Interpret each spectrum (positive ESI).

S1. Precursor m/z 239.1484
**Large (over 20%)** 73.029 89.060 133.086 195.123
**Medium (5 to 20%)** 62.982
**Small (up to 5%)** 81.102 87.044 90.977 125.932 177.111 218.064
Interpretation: Likely pentaethylene glycol, OCCOCCOCCOCCOCCO (C10H22O6, [M+H]+). Likely class: Organooxygen compounds. Estimated probability 0.87. tR 452 s.
Candidates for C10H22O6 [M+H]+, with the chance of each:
pentaethylene glycol, OCCOCCOCCOCCOCCO, p=87%
other, p=13%
Fragment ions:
m/z 73.029 C3H5O2+ (C7H18O4 lost)
m/z 87.044 C4H7O2+ (C6H16O4 lost)
m/z 89.060 C4H9O2+ (piece *CCOCCO)
m/z 133.086 C6H13O3+ (piece *CCOCCOCCO)
m/z 177.111 C8H17O4+ (piece *CCOCCOCCOCCO)
m/z 195.123 C8H19O5+ (C2H4O lost)

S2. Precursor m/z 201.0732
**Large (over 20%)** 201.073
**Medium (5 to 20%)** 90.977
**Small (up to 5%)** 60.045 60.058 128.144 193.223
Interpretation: Tentative composition C7H14NaO5+. This scan alone may not settle the call. tR 454 s.

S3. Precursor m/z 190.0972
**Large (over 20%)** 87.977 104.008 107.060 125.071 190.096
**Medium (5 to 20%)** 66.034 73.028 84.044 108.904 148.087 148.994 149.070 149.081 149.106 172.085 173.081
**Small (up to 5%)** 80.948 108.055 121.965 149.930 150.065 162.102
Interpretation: Tentative composition C10H12N3O+. tR 454 s.

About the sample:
Source given for the study: environmental samples
MS platform: Q Exactive
Preparation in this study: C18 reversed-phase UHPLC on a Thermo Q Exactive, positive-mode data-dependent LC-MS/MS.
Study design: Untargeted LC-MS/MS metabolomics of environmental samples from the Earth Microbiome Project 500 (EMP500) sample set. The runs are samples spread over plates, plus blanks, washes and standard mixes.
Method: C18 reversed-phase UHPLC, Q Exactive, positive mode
Study: EMP 500 Metabolomics
